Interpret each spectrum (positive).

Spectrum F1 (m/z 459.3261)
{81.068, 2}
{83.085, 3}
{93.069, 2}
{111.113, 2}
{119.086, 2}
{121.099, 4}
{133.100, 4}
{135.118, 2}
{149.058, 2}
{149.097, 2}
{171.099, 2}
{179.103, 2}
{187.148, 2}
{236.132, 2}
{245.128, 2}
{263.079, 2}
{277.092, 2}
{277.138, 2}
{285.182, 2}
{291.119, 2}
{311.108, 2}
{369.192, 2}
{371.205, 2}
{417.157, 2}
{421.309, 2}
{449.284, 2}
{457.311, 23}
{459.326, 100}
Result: Small ions: 149.097 C10H13O+, 135.118 C10H15+, 119.086 C9H11+, 83.085 C6H11+. RT 345 s.

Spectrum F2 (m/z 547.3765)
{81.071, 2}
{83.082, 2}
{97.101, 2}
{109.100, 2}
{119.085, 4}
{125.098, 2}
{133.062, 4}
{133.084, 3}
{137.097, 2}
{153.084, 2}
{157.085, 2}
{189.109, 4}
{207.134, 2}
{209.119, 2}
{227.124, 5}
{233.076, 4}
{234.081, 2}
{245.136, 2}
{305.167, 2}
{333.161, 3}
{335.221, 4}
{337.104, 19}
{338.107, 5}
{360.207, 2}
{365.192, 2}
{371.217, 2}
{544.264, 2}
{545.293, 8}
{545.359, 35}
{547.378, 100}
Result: Small ions: 125.098 C8H13O+, 97.101 C7H13+, 81.071 C6H9+. RT 347 s.

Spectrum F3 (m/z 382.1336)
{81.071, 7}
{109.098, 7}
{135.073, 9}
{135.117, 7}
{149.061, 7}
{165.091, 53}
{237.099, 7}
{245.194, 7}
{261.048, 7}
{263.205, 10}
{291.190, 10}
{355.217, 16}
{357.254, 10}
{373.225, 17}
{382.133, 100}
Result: Small ions: 135.117 C10H15+, 81.071 C6H9+. RT 365 s.

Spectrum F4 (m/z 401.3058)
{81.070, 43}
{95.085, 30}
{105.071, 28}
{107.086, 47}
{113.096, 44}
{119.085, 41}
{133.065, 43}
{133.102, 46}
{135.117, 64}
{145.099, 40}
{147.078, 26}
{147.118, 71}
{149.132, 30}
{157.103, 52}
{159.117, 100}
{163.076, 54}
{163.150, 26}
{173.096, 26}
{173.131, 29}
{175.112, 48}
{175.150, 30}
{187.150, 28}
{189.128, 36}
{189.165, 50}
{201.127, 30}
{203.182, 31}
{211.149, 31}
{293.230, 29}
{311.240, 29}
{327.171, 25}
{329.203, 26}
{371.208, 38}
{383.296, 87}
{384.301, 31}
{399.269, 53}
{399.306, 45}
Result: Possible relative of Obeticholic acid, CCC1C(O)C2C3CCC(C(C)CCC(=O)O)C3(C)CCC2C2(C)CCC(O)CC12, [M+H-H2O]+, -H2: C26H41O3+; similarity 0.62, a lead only. Candidate ion formulas, none certain: C26H41O3+ (81% of fragment height). Under C26H41O3+: assigned ions: 383.296 C26H39O2+, 311.240 C22H31O+, 211.149 C16H19+, 203.182 C15H23+, 201.127 C14H17O+, 189.165 C14H21+, 189.128 C13H17O+, 187.150 C14H19+, 175.150 C13H19+, 175.112 C12H15O+, 173.096 C12H13O+, 163.150 C12H19+, 163.076 C10H11O2+, 159.117 C12H15+, 157.103 C12H13+, 149.132 C11H17+, 147.118 C11H15+, 135.117 C10H15+, 133.102 C10H13+, 133.065 C9H9O+, 119.085 C9H11+, 113.096 C7H13O+, 107.086 C8H11+, 105.071 C8H9+, 95.085 C7H11+, 81.070 C6H9+. Precursor loses H2O to 383.296. RT 395 s.

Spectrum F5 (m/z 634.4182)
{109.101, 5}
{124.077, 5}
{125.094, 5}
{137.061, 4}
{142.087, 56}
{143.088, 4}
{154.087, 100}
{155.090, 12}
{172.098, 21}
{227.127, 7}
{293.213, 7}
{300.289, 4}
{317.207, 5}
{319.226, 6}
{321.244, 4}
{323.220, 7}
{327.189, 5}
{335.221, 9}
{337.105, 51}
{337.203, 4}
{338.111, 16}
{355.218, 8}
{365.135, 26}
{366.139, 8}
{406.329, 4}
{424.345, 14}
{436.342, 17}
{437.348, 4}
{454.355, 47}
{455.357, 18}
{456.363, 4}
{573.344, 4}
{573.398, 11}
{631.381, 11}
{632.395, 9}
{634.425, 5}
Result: Precursor loses C6H12O6 to 454.355. Small ions: 124.077 C7H10NO+. RT 402 s.

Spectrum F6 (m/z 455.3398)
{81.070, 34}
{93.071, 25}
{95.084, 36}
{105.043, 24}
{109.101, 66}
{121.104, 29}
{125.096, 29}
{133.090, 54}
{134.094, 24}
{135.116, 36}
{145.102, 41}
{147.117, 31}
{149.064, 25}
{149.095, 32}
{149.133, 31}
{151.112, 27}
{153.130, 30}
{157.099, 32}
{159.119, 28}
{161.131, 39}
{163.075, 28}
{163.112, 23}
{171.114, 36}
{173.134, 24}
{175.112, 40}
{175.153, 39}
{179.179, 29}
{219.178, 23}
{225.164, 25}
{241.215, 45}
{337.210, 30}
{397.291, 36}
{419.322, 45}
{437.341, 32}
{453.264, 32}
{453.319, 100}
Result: Small ions: 173.134 C13H17+, 149.133 C11H17+, 145.102 C11H13+, 109.101 C8H13+, 93.071 C7H9+. RT 413 s.

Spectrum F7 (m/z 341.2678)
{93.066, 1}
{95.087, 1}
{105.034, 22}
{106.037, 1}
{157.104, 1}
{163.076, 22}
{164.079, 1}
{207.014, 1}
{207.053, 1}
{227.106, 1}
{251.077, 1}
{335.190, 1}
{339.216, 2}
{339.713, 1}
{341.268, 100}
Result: Candidate ion formulas, none certain: C20H37O4+ (48% of fragment height). Small ions: 95.087 C7H11+. RT 424 s.

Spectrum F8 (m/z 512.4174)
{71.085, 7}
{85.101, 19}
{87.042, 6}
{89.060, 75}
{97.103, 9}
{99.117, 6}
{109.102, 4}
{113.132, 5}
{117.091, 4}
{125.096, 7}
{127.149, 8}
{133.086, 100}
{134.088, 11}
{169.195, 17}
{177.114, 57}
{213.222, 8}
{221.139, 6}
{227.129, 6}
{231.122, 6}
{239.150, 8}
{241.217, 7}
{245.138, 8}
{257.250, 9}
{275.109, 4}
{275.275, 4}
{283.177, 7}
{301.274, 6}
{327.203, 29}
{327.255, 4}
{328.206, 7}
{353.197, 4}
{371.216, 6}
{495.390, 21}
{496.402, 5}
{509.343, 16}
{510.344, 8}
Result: Tentatively Dodecylheptaglycol, CCCCCCCCCCCCOCCOCCOCCOCCOCCOCCOCCO or a related isomer (C26H54O8, [M+NH4]+). Class: Organooxygen compounds. Estimated probability 0.67. RT 426 s.
Candidates for C26H54O8 [M+NH4]+, with the chance of each: Dodecylheptaglycol, CCCCCCCCCCCCOCCOCCOCCOCCOCCOCCOCCO, p=67%; none of these, p=33%
Annotated peaks: 495.390 C26H55O8+; 327.203 C14H31O8+; 283.177 C12H27O7+; 257.250 C16H33O2+; 245.138 C12H21O5+; 241.217 C15H29O2+; 239.150 C10H23O6+; 231.122 C11H19O5+; 227.129 C12H19O4+; 221.139 C10H21O5+; 213.222 C14H29O+; 177.114 C8H17O4+; 169.195 C12H25+; 133.086 C6H13O3+; 127.149 C9H19+; 125.096 C8H13O+; 117.091 C6H13O2+; 113.132 C8H17+; 109.102 C8H13+; 99.117 C7H15+; 89.060 C4H9O2+; 85.101 C6H13+; 71.085 C5H11+

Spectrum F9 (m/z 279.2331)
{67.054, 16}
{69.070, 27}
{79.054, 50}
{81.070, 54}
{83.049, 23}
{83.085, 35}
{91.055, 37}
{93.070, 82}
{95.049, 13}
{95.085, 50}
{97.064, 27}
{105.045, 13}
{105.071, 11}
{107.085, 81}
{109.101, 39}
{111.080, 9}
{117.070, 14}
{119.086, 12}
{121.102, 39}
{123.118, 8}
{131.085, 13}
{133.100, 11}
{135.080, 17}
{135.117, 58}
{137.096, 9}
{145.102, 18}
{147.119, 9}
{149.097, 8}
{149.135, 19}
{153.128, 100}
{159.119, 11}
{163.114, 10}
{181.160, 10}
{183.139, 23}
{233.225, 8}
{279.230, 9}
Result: Ion formula C18H31O2+; adduct and structure open. Estimated probability 1.00. RT 427 s.
Annotated peaks: 279.230 C18H31O2+ (precursor); 183.139 C11H19O2+; 181.160 C12H21O+; 153.128 C10H17O+; 149.097 C10H13O+; 145.102 C11H13+; 137.096 C9H13O+; 135.117 C10H15+; 135.080 C9H11O+; 131.085 C10H11+; 123.118 C9H15+; 121.102 C9H13+; 119.086 C9H11+; 117.070 C9H9+; 111.080 C7H11O+; 109.101 C8H13+; 107.085 C8H11+; 105.071 C8H9+; 95.085 C7H11+; 95.049 C6H7O+; 93.070 C7H9+; 91.055 C7H7+; 83.085 C6H11+; 83.049 C5H7O+; 81.070 C6H9+; 79.054 C6H7+; 69.070 C5H9+; 67.054 C5H7+

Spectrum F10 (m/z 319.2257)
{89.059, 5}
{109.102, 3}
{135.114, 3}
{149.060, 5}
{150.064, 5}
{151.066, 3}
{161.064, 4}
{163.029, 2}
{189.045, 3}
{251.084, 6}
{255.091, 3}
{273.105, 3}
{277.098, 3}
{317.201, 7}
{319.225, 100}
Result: Tentative composition C20H31O3+. A better scan would help confirm this. RT 427 s.

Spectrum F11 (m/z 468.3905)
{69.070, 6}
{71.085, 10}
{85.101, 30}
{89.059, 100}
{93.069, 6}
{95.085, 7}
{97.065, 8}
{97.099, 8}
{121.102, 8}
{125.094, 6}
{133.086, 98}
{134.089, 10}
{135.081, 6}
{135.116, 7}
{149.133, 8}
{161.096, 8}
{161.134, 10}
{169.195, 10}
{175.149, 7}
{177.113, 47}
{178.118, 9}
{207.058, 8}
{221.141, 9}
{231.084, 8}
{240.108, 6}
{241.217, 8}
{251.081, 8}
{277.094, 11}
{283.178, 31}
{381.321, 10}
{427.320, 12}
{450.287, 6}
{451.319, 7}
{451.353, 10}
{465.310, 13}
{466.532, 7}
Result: Tentative composition C24H54NO7+. A better scan would help confirm this. Estimated probability 0.67. RT 429 s.
Candidates for C24H50O7 [M+NH4]+, with the chance of each: Hexaethylene glycol monododecyl ether, CCCCCCCCCCCCOCCOCCOCCOCCOCCOCCO, p=25%; none of these, p=75%
Annotated peaks: 283.178 C12H27O7+; 241.217 C15H29O2+; 175.149 C13H19+; 169.195 C12H25+; 161.134 C12H17+; 161.096 C11H13O+; 149.133 C11H17+; 135.116 C10H15+; 135.081 C9H11O+; 121.102 C9H13+; 97.065 C6H9O+; 95.085 C7H11+; 93.069 C7H9+; 85.101 C6H13+; 71.085 C5H11+; 69.070 C5H9+

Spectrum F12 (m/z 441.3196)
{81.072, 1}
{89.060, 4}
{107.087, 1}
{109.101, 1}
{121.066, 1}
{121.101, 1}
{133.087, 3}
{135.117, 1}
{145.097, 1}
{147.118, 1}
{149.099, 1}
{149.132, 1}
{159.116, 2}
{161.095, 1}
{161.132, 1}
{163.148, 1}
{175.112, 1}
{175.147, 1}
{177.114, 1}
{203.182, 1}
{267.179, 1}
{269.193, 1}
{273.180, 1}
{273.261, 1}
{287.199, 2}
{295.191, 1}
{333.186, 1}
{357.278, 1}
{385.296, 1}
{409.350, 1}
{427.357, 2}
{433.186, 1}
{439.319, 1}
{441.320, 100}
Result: Small ions: 147.118 C11H15+, 145.097 C6H13N2O2+, 135.117 C10H15+, 107.087 C8H11+, 89.060 C4H9O2+. Commonly read as 89.060 (polyethylene glycol unit), though other structures fit. RT 429 s.

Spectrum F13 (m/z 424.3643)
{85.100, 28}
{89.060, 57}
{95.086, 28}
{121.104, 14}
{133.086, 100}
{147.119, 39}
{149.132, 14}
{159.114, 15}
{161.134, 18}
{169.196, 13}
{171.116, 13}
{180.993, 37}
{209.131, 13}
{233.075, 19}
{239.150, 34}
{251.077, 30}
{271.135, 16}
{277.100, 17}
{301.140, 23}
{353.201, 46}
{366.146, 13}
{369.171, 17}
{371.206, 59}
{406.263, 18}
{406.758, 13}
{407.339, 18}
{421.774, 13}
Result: Tentatively Laureth-5, CCCCCCCCCCCCOCCOCCOCCOCCOCCO or a related isomer (C22H46O6, [M+NH4]+). RT 430 s.

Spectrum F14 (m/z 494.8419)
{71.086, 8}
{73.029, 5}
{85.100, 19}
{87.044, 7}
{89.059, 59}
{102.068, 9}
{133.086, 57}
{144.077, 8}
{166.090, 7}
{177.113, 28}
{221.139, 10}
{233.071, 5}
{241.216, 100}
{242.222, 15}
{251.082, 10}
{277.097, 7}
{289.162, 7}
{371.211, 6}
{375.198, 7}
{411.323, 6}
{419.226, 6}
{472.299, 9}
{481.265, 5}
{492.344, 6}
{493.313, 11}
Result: Small ions: 89.059 C4H9O2+, 87.044 C4H7O2+, 85.100 C6H13+, 73.029 C3H5O2+, 71.086 C5H11+. Commonly read as 89.059 (polyethylene glycol unit), though other structures fit. RT 430 s.

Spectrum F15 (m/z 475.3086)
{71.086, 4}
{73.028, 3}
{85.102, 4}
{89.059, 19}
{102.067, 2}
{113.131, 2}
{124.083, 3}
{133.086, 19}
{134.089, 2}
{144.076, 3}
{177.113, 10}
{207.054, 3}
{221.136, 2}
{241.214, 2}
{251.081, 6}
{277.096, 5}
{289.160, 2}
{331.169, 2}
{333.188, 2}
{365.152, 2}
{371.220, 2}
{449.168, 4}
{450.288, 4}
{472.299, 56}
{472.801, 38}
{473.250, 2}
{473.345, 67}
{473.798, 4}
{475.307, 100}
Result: Small ions: 89.059 C4H9O2+, 85.102 C6H13+, 71.086 C5H11+. Commonly read as 89.059 (polyethylene glycol unit), though other structures fit. RT 433 s.

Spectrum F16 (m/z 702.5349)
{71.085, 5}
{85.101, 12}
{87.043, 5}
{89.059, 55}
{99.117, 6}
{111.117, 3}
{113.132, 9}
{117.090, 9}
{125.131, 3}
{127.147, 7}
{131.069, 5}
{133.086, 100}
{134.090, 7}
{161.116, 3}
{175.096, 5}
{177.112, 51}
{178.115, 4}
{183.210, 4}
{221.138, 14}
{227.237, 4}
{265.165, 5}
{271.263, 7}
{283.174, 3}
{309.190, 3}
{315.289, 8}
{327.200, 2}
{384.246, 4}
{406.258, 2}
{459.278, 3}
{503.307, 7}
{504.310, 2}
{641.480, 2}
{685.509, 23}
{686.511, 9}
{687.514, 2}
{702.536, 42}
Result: Tentatively CCCCCCCCCCCCCOCCOCCOCCOCCOCCOCCOCCOCCOCCOCCOCCO or a related isomer (C35H72O12, [M+NH4]+). Class: Organooxygen compounds. Estimated probability 0.52. RT 437 s.
Candidates for C35H72O12 [M+NH4]+, with the chance of each: CCCCCCCCCCCCCOCCOCCOCCOCCOCCOCCOCCOCCOCCOCCOCCO, p=41%; CC(C)CCCCCCCCCCOCCOCCOCCOCCOCCOCCOCCOCCOCCOCCOCCO, p=7%; none of these, p=52%
Annotated peaks: 702.536 C35H76NO12+ (precursor); 685.509 C35H73O12+; 503.307 C22H47O12+; 315.289 C19H39O3+; 271.263 C17H35O2+; 265.165 C12H25O6+; 227.237 C15H31O+; 221.138 C10H21O5+; 183.210 C13H27+; 177.112 C8H17O4+; 175.096 C8H15O4+; 133.086 C6H13O3+; 127.147 C9H19+; 117.090 C6H13O2+; 113.132 C8H17+; 99.117 C7H15+; 89.059 C4H9O2+; 87.043 C4H7O2+; 85.101 C6H13+; 71.085 C5H11+

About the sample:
Organism: Homo sapiens
Acquired on: maXis
Preparation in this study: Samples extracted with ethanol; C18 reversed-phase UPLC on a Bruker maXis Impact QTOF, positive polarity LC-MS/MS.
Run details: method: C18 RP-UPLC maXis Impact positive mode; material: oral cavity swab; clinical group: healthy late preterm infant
